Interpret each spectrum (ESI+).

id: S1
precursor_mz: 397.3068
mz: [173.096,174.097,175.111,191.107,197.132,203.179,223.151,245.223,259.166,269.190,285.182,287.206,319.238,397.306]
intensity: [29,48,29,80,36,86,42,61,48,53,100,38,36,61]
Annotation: Ranked ion formulas (unconfirmed): C22H41N2O4+ (score 0.79, explains 69%); C25H42NaO2+ (score 0.14, explains 63%). Top candidate: [M+H]+ of C22H40N2O4. Assuming C22H41N2O4+: peaks explained: 319.238 C19H31N2O2+, 285.182 C14H25N2O4+, 269.190 C19H25O+, 259.166 C12H23N2O4+, 245.223 C13H29N2O2+, 203.179 C15H23+, 197.132 C15H17+, 191.107 C12H15O2+, 175.111 C12H15O+, 173.096 C12H13O+. It comes off at 5.3 min.

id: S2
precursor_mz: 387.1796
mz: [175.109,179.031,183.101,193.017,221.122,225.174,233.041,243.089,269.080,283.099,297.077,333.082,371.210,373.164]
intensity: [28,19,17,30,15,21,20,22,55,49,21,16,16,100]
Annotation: Best ion formula, uncertain: C22H27O6+. Some main peaks are unassigned, so the spectrum may be mixed. It comes off at 5.4 min.

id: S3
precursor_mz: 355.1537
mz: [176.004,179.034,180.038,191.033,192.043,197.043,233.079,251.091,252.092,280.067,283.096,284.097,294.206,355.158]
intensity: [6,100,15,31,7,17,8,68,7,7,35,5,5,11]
label: [null,"C9H7O4+",null,"C10H7O4+",null,null,null,"C13H15O5+",null,null,"C17H15O4+",null,null,"C21H23O5+ precursor"]
Annotation: Ion C21H23O5+, likely [M+H]+ of C21H22O5; structure open. Confidence 0.87. It comes off at 5.4 min.

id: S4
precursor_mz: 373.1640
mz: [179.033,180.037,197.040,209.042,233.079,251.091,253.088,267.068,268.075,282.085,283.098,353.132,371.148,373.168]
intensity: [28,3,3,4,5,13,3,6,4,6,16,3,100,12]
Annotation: Composition C21H25O6+; not identified further. This scan alone may not settle the call. It comes off at 5.4 min.

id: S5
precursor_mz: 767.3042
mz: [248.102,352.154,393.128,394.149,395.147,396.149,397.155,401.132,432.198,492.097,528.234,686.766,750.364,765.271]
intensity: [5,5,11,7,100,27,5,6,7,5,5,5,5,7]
label: [null,null,"C30H17O+",null,null,null,"C28H22NaO+","C32H17+",null,null,null,null,null,null]
Annotation: Ion C42H48NaO12+, likely [2M+Na]+ of C21H24O6; structure open. Another ion of the same compound would help confirm this. Confidence 0.87. It comes off at 5.4 min.

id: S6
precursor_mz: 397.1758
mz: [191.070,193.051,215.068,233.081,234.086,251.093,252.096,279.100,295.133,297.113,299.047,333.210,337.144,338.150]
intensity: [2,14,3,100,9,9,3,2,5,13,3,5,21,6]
label: [null,null,null,"C13H13O4+",null,null,null,null,"C19H19O3+","C18H17O4+",null,null,"C21H21O4+",null]
Annotation: Best ion formula, uncertain: C22H25N2O5+. Confidence 0.53. It comes off at 5.4 min.
Possible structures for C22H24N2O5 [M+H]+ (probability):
- COc1cc(OC)c2c(C)c(CC(=O)N(C)CCc3ccccn3)c(=O)oc2c1 0.17
- something else 0.83

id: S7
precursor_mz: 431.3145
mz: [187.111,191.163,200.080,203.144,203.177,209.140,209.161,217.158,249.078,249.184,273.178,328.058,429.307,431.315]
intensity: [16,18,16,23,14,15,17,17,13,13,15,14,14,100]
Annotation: Best ion formula, uncertain: C27H43O4+. It comes off at 5.6 min.

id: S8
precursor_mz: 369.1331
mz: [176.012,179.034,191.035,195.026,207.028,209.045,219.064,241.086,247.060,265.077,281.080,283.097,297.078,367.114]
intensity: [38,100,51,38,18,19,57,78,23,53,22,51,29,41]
label: [null,"C9H7O4+","C10H7O4+",null,"C10H7O5+","C10H9O5+","C12H11O4+","C15H13O3+","C13H11O5+",null,"C17H13O4+","C17H15O4+",null,null]
Annotation: Best ion formula, uncertain: C21H21O6+. Confidence 0.86. It comes off at 5.6 min.

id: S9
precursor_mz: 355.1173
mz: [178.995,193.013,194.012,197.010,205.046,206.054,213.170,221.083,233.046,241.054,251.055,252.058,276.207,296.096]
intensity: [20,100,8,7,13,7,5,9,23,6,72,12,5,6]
label: [null,"C9H5O5+",null,null,null,null,null,null,null,null,"C12H11O6+",null,null,null]
Annotation: Best ion formula, uncertain: C20H19O6+. Confidence 0.81. It comes off at 5.8 min.

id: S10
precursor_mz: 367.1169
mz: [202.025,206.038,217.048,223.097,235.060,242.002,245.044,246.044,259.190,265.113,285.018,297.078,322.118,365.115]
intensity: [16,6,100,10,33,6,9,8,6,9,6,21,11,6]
label: [null,null,"C12H9O4+",null,"C12H11O5+",null,"C13H9O5+",null,null,null,null,null,"C20H18O4+•",null]
Annotation: Best ion formula, uncertain: C21H19O6+. Confidence 0.80. It comes off at 5.8 min.

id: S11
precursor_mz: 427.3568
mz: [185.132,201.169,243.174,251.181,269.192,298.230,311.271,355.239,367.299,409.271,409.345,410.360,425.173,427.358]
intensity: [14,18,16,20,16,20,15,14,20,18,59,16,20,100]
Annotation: Composition C29H47O2+; not identified further. It comes off at 5.8 min.

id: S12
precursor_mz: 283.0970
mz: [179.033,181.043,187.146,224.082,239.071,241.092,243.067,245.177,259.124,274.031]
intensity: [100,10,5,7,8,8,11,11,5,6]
label: ["C9H7O4+",null,null,null,"C15H11O3+",null,null,null,null,null]
Annotation: Best ion formula, uncertain: C17H15O4+. Possibly formed in the source. Confidence 0.57. It comes off at 5.9 min.

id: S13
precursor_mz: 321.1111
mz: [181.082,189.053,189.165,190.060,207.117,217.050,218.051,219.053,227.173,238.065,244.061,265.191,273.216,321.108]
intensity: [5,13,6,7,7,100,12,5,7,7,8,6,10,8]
label: [null,null,null,null,"C16H15+","C12H9O4+",null,null,null,null,null,null,null,null]
Annotation: Best ion formula, uncertain: C20H17O4+. Confidence 0.68. It comes off at 5.9 min.

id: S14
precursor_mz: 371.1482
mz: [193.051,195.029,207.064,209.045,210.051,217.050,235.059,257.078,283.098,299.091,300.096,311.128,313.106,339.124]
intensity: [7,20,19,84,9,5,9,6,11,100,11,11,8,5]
label: [null,"C9H7O5+",null,"C10H9O5+",null,"C12H9O4+",null,null,null,"C17H15O5+",null,"C19H19O4+","C18H17O5+",null]
Annotation: Best ion formula, uncertain: C21H23O6+. Confidence 0.81. It comes off at 6.0 min.

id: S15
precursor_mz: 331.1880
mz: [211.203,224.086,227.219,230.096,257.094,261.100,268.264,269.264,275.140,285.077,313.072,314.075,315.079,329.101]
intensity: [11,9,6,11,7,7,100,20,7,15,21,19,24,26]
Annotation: Best ion formula, uncertain: C18H28NaO4+. Another ion of the same compound would help confirm this. Some main peaks are unassigned, so the spectrum may be mixed. It comes off at 6.0 min.

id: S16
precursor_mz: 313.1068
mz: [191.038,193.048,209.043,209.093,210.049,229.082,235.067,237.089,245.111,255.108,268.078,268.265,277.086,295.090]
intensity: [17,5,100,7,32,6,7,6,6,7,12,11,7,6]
label: [null,null,"C10H9O5+",null,null,null,null,null,null,null,null,null,"C18H13O3+",null]
Annotation: Ion C18H17O5+, likely [M+H]+ of C18H16O5; structure open. Confidence 0.82. It comes off at 6.0 min.

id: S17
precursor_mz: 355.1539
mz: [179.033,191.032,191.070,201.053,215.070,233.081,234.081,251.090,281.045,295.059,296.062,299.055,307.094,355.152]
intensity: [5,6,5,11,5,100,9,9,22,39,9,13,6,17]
label: ["C9H7O4+",null,"C11H11O3+",null,"C13H11O3+","C13H13O4+",null,"C13H15O5+",null,null,null,null,null,"C21H23O5+ precursor"]
Annotation: Best ion formula, uncertain: C21H23O5+. This scan alone may not settle the call. Confidence 0.82. It comes off at 6.1 min.

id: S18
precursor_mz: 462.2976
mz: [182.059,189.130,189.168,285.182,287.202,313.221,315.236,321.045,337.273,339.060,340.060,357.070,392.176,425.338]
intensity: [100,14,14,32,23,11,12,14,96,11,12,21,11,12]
label: ["C12H8NO+",null,null,"C12H30O5P+",null,null,null,null,"C21H37O3+",null,null,null,null,null]
Annotation: Best ion formula, uncertain: C23H45NO6P+. Another ion of the same compound would help confirm this. Confidence 0.53. It comes off at 6.2 min.

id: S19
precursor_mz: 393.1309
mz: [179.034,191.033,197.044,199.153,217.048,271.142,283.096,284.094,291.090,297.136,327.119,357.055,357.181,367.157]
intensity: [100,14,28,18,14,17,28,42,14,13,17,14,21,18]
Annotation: Best ion formula, uncertain: C21H22NaO6+. Some main peaks are unassigned, so the spectrum may be mixed. It comes off at 6.3 min.

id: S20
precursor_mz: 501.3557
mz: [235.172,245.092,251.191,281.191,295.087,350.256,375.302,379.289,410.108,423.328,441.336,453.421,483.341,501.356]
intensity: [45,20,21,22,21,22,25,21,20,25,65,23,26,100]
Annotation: Best ion formula, uncertain: C31H49O5+. Some main peaks are unassigned, so the spectrum may be mixed. It comes off at 6.8 min.

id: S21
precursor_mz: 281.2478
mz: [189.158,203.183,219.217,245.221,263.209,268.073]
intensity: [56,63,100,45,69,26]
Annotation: Composition C18H33O2+; not identified further. This scan alone may not settle the call. Some main peaks are unassigned, so the spectrum may be mixed. It comes off at 6.9 min.

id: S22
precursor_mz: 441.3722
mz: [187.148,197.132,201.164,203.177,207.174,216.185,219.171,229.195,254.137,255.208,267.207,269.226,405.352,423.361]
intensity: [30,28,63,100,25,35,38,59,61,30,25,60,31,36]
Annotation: Composition C30H49O2+; not identified further. It comes off at 7.3 min.

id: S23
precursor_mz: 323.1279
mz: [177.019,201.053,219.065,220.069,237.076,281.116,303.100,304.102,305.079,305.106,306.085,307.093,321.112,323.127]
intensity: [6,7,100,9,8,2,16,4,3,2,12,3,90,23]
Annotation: Ion C20H19O4+, likely [M+H]+ of C20H18O4; structure open. It comes off at 7.3 min.

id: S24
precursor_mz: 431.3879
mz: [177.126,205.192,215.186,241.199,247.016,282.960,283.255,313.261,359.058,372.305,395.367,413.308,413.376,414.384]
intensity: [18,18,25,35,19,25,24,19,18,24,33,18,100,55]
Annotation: Composition C29H51O2+; not identified further. Some main peaks are unassigned, so the spectrum may be mixed. It comes off at 7.3 min.

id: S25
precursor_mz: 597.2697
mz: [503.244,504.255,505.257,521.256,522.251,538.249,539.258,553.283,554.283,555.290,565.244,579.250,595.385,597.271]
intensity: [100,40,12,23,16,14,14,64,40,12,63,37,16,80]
label: [null,null,null,null,"C33H34N2O4+•",null,null,"C33H37N4O4+",null,null,"C33H33N4O5+",null,null,"C34H37N4O6+ precursor"]
Annotation: Best ion formula, uncertain: C34H37N4O6+. Likely class: Tetrapyrroles and derivatives. Confidence 0.54. It comes off at 7.4 min.

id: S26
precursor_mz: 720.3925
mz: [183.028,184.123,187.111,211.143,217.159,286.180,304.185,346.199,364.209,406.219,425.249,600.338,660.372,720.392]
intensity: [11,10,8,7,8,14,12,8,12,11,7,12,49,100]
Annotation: Losses from the precursor: C2H4O2 to 660.372. It comes off at 7.7 min.

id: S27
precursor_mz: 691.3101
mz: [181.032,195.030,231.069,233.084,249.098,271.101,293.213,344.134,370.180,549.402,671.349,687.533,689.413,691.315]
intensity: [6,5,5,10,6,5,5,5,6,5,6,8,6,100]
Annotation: Best ion formula, uncertain: C34H54NaO9P2+. Another ion of the same compound would help confirm this. It comes off at 8.3 min.

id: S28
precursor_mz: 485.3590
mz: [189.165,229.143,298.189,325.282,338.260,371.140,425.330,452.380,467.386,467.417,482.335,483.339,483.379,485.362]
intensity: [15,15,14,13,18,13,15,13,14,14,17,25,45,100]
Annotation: Best ion formula, uncertain: C29H50NaO4+. Another ion of the same compound would help confirm this. It comes off at 8.4 min.

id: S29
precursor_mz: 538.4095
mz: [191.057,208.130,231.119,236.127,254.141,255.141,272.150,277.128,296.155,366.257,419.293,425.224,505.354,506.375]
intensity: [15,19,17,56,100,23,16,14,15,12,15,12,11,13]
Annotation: Best ion formula, uncertain: C31H56NO6+. This scan alone may not settle the call. It comes off at 8.7 min.

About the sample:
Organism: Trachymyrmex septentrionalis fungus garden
Mass spectrometer: maXis
Extract: dichloromethane/methanol
Material: fungus garden
Method: C18 reversed phase, ESI, maXis Q-TOF
Title: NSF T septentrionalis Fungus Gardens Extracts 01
